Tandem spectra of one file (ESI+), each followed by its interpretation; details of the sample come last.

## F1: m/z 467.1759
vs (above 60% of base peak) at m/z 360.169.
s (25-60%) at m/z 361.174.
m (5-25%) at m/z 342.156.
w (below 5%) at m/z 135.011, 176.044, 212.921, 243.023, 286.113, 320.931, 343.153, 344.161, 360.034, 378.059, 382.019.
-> Ion C21H28FN4O5S+, likely [M+H]+ of C21H27FN4O5S; structure open. Confidence 0.73. Eluted at 0.3 min.
Chance of each structure for C21H27FN4O5S [M+H]+: CCN1CCN(c2cc3c(cc2F)c(=O)c(C(=O)NCCS(=O)(=O)O)cn3C2CC2)CC1 (in silico) (17%) | none of these (83%)
Peak assignments: 360.169 C19H23FN3O3+

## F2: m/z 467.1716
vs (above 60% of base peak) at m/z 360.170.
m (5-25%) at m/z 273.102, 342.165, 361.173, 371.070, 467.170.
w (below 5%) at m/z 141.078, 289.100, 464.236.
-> Ion C21H28FN4O5S+, likely [M+H]+ of C21H27FN4O5S; structure open. Confidence 0.74. Eluted at 2.5 min.
Chance of each structure for C21H27FN4O5S [M+H]+: CCN1CCN(c2cc3c(cc2F)c(=O)c(C(=O)NCCS(=O)(=O)O)cn3C2CC2)CC1 (in silico) (17%) | none of these (83%)

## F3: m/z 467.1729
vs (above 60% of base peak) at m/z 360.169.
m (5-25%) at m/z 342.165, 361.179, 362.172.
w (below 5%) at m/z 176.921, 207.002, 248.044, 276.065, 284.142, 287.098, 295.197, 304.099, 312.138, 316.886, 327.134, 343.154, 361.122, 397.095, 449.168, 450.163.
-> Ion C21H28FN4O5S+, likely [M+H]+ of C21H27FN4O5S; structure open. Confidence 0.73. Eluted at 2.6 min.
Chance of each structure for C21H27FN4O5S [M+H]+: CCN1CCN(c2cc3c(cc2F)c(=O)c(C(=O)NCCS(=O)(=O)O)cn3C2CC2)CC1 (in silico) (17%) | none of these (83%)
Peak assignments: 360.169 C19H23FN3O3+ | 342.165 C16H25FN3O2S+

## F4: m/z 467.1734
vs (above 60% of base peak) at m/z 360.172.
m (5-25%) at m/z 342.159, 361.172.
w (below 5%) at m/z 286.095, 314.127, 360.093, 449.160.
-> Ion C21H28FN4O5S+, likely [M+H]+ of C21H27FN4O5S; structure open. Confidence 0.75. Eluted at 2.6 min.
Chance of each structure for C21H27FN4O5S [M+H]+: CCN1CCN(c2cc3c(cc2F)c(=O)c(C(=O)NCCS(=O)(=O)O)cn3C2CC2)CC1 (in silico) (17%) | none of these (83%)
Peak assignments: 342.159 C19H21FN3O2+

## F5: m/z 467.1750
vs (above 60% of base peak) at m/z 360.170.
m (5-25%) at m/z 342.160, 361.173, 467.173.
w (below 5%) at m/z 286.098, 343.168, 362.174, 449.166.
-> Ion C21H28FN4O5S+, likely [M+H]+ of C21H27FN4O5S; structure open. Confidence 0.75. Eluted at 2.6 min.
Chance of each structure for C21H27FN4O5S [M+H]+: CCN1CCN(c2cc3c(cc2F)c(=O)c(C(=O)NCCS(=O)(=O)O)cn3C2CC2)CC1 (in silico) (17%) | none of these (83%)

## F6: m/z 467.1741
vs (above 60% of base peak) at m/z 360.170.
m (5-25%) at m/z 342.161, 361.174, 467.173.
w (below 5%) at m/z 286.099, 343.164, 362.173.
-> Ion C21H28FN4O5S+, likely [M+H]+ of C21H27FN4O5S; structure open. Confidence 0.75. Eluted at 2.7 min.
Chance of each structure for C21H27FN4O5S [M+H]+: CCN1CCN(c2cc3c(cc2F)c(=O)c(C(=O)NCCS(=O)(=O)O)cn3C2CC2)CC1 (in silico) (17%) | none of these (83%)

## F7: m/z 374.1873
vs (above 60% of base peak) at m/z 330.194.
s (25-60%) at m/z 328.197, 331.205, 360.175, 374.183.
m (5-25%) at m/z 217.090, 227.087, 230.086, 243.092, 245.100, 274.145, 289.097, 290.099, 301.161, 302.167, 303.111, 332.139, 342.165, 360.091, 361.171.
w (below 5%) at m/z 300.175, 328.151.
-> Ion C20H25FN3O3+, likely [M+H]+ of C20H24FN3O3; structure open. This scan alone may not settle the call. Confidence 0.84. Eluted at 2.7 min.
Peak assignments: 374.183 C20H25FN3O3+ precursor | 332.139 C17H19FN3O3+ (C3H6 lost) | 330.194 C19H25FN3O+ (CO2 lost) | 303.111 C16H16FN2O3+ (C4H9N lost) | 301.161 C19H22FO2+ (CH3N3O lost) | 300.175 C19H23FNO+ (CH2N2O2 lost) | 289.097 C15H14FN2O3+ (C5H11N lost) | 227.087 C15H12FO+

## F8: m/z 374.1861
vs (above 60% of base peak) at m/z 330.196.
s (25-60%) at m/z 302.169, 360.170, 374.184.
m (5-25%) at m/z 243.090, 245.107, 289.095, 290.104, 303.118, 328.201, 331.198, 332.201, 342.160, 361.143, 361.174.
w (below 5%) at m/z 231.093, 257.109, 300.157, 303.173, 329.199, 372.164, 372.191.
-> Ion C20H25FN3O3+, likely [M+H]+ of C20H24FN3O3; structure open. Confidence 0.88. Eluted at 2.7 min.
Peak assignments: 374.184 C20H25FN3O3+ precursor | 360.170 C19H23FN3O3+ (CH2 lost) | 342.160 C19H21FN3O2+ (CH4O lost) | 330.196 C19H25FN3O+ (CO2 lost) | 302.169 C19H23FO2+• | 289.095 C15H14FN2O3+ (C5H11N lost) | 243.090 C17H11N2+ | 231.093 C13H12FN2O+

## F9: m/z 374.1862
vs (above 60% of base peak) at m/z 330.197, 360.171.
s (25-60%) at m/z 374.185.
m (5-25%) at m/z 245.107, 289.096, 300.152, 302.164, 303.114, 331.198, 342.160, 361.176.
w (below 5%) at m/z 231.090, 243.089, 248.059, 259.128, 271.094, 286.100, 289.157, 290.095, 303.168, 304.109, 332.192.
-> Ion C20H25FN3O3+, likely [M+H]+ of C20H24FN3O3; structure open. Confidence 0.89. Eluted at 2.8 min.
Peak assignments: 374.185 C20H25FN3O3+ precursor | 360.171 C19H23FN3O3+ (CH2 lost) | 342.160 C19H21FN3O2+ (CH4O lost) | 330.197 C19H25FN3O+ (CO2 lost) | 303.114 C16H16FN2O3+ (C4H9N lost) | 289.096 C15H14FN2O3+ (C5H11N lost) | 243.089 C17H11N2+

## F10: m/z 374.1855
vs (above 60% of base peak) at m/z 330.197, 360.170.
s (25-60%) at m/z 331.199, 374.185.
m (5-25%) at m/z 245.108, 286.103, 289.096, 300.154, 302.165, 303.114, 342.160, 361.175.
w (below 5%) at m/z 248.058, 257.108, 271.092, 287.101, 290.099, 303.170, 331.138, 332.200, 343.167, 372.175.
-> Ion C20H25FN3O3+, likely [M+H]+ of C20H24FN3O3; structure open. Confidence 0.89. Eluted at 2.8 min.
Peak assignments: 374.185 C20H25FN3O3+ precursor | 360.170 C19H23FN3O3+ (CH2 lost) | 342.160 C19H21FN3O2+ (CH4O lost) | 330.197 C19H25FN3O+ (CO2 lost) | 303.114 C16H16FN2O3+ (C4H9N lost) | 289.096 C15H14FN2O3+ (C5H11N lost)

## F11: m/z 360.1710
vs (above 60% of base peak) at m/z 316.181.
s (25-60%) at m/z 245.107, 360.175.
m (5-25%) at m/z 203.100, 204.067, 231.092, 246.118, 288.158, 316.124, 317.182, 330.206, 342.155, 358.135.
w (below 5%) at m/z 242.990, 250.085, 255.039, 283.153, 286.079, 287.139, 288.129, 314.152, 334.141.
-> [M+H]+ of C19H22FN3O3; best candidate, uncertain: Enrofloxacin, CCN1CCN(c2cc3c(cc2F)c(=O)c(C(=O)O)cn3C2CC2)CC1. This scan alone may not settle the call. Confidence 0.54. Eluted at 2.9 min.
Chance of each structure for C19H22FN3O3 [M+H]+: Enrofloxacin, CCN1CCN(c2cc3c(cc2F)c(=O)c(C(=O)O)cn3C2CC2)CC1 (54%) | Grepafloxacin, Cc1c(F)c(N2CCNC(C)C2)cc2c1c(=O)c(C(=O)O)cn2C1CC1 (17%) | none of these (29%)
Peak assignments: 316.181 C18H23FN3O+ (CO2 lost) | 288.158 C17H22NO3+ (C2HFN2 lost) | 204.067 C11H9FN2O+•

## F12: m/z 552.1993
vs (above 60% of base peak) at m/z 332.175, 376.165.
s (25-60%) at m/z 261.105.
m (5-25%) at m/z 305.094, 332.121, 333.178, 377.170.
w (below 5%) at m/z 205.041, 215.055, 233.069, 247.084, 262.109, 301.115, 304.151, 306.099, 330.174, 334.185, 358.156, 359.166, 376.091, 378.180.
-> Ion formula probably C25H31FN3O10+. Confidence 0.70. Eluted at 2.9 min.
Chance of each structure for C25H30FN3O10 [M+H]+: CCN1CCN(c2c(F)cc3c(=O)c(C(=O)OC4OC(C(=O)O)C(O)C(O)C4O)cn4c3c2OCC4C)CC1 (in silico) (13%) | none of these (87%)
Peak assignments: 376.165 C19H23FN3O4+ | 376.091 C17H15FN3O6+ | 305.094 C11H17N2O8+ | 233.069 C15H9N2O+

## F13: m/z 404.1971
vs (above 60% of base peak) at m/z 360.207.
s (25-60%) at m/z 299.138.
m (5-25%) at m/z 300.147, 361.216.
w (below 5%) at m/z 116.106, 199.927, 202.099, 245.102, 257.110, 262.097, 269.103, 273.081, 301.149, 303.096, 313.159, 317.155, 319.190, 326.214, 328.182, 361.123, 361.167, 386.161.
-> Ion formula probably C21H27FN3O4+. Likely class: Quinolines and derivatives. Confidence 0.56. Eluted at 3.1 min.
Chance of each structure for C21H26FN3O4 [M+H]+: premafloxacin, CNC(C)C1CCN(c2c(F)cc3c(=O)c(C(=O)O)cn(C4CC4)c3c2OC)C1 (32%) | none of these (68%)
Peak assignments: 360.207 C20H27FN3O2+ (CO2 lost) | 313.159 C20H22FO2+ (CH5N3O2 lost)

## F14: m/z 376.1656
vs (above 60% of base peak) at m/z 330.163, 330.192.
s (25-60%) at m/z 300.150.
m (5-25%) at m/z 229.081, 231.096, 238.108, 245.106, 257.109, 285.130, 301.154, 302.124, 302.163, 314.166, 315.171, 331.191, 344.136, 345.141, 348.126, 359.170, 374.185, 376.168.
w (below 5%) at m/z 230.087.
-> Composition C19H23FN3O4+; not identified further. This scan alone may not settle the call. Eluted at 3.2 min.

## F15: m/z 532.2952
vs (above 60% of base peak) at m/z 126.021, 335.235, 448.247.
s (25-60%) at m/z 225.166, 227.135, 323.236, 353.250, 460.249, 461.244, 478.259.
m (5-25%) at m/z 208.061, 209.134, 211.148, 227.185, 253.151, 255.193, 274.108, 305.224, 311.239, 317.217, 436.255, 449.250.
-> Ion C26H46NO8S+, likely [M+H]+ of C26H45NO8S; structure open. Confidence 0.73. Eluted at 3.3 min.
Chance of each structure for C26H45NO8S [M+H]+: CC(CCC(=O)NCCS(=O)(=O)O)C1CCC2C3C(O)CC4C(O)C(O)CCC4(C)C3CC(O)C12C (8%) | CC(CCC(=O)NCCS(=O)(=O)O)C1CCC2(O)C3C(O)CC4CC(O)CC(O)C4(C)C3CCC12C (5%) | none of these (87%)
Peak assignments: 478.259 C26H40NO5S+ (3 H2O lost) | 461.244 C22H39NO7S+• | 460.249 C26H38NO4S+ (H8O4 lost) | 335.235 C24H31O+ | 323.236 C23H31O+ | 311.239 C19H35OS+ | 305.224 C23H29+ | 274.108 C12H20NO4S+ | 255.193 C15H27O3+ | 225.166 C14H25S+ | 211.148 C16H19+ | 209.134 C13H21S+ | 208.061 C10H10NO4+ | 126.021 C2H8NO3S+

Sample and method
Source given for the study: animalia
Acquired on: maXis
Preparation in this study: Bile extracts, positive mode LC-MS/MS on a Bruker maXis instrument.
Method: positive mode LC-MS/MS, maXis
Material: bile
Dataset: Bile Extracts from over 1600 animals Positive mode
